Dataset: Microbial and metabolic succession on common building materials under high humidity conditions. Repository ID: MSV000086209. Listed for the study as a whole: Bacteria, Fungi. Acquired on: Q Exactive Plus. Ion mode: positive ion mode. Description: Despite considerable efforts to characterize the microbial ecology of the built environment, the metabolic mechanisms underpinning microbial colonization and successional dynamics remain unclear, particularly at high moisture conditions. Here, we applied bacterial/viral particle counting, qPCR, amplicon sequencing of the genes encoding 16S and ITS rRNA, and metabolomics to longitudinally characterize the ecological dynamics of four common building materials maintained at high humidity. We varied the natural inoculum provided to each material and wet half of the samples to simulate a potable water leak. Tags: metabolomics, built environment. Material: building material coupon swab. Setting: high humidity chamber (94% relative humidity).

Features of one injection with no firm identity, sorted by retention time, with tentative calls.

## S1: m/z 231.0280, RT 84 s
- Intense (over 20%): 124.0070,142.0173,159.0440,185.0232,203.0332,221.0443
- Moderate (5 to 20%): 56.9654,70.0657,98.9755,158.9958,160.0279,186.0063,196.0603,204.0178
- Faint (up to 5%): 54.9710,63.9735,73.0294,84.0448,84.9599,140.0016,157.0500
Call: Reads as calcium adduct ion (CaC6H11N2O5+).

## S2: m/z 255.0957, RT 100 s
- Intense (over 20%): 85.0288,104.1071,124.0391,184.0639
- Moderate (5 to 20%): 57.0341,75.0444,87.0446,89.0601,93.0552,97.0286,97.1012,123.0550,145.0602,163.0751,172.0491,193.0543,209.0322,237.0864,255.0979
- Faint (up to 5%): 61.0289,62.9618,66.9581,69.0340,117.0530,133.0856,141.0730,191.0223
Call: Tentative composition C11H15N2O5+.
Peak formulas, by exact mass: 255.0979 C11H15N2O5+ (precursor) | 237.0864 C11H13N2O4+ (loss of H2O) | 184.0639 C11H8N2O+• | 163.0751 C10H11O2+ (loss of CH4N2O3) | 145.0602 C5H9N2O3+ | 124.0391 C6H6NO2+ | 123.0550 C6H7N2O+ | 97.1012 C7H13+ | 97.0286 C5H5O2+ | 93.0552 C3H9O3+ | 89.0601 C4H9O2+ | 87.0446 C4H7O2+ | 85.0288 C4H5O2+ | 75.0444 C3H7O2+ | 57.0341 C3H5O+

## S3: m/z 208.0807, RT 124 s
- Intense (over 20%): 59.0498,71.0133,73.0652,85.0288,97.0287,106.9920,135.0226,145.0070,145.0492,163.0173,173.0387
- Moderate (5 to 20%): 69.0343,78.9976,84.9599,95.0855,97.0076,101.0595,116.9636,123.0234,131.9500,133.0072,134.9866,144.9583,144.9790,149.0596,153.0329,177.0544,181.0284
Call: Tentative composition C7H14NO6+. Some main peaks are unassigned, so the spectrum may be mixed.

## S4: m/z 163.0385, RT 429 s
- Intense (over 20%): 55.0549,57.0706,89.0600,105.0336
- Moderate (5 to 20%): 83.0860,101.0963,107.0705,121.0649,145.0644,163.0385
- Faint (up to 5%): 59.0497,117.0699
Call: Tentative composition C9H7O3+. This ion alone may not settle the call. Some main peaks are unassigned, so the spectrum may be mixed.

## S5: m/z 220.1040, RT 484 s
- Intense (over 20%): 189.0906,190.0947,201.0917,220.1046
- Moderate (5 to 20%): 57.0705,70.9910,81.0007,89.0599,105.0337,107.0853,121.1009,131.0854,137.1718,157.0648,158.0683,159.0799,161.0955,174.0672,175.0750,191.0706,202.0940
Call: C13H15O3+; most likely C13H14O3 as [M+H]+. No structure assigned. The selected precursor is its M+1 isotope peak.

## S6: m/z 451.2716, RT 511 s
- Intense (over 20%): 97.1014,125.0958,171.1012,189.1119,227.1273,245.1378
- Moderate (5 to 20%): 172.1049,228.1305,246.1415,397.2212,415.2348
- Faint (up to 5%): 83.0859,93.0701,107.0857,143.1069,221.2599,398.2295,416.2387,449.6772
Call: Tentative composition C21H40NO9+.

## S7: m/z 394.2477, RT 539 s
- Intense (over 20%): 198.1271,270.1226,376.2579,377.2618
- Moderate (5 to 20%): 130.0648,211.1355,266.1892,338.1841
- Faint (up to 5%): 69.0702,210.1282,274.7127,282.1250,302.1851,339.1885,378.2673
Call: C24H32N3O2+; most likely C24H31N3O2 as [M+H]+. No structure assigned. Some main peaks are unassigned, so the spectrum may be mixed.

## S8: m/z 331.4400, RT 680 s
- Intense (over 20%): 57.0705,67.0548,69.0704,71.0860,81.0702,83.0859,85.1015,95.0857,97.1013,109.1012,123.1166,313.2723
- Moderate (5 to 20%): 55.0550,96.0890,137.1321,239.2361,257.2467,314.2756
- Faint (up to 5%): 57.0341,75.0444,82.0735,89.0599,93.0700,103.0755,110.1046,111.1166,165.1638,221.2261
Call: By mass alone: 123.1166 C9H15+, 109.1012 C8H13+, 97.1013 C7H13+, 95.0857 C7H11+, 85.1015 C6H13+, 83.0859 C6H11+, 81.0702 C6H9+, 71.0860 C5H11+, 69.0704 C5H9+, 67.0548 C5H7+, 57.0705 C4H9+, 55.0550 C4H7+. No confident formula. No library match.

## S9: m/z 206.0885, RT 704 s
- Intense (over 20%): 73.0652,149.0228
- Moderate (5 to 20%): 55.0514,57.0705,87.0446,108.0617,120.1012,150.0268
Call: C12H13O3+; most likely C12H12O3 as [M+H]+. No structure assigned. The selected precursor is its M+1 isotope peak.
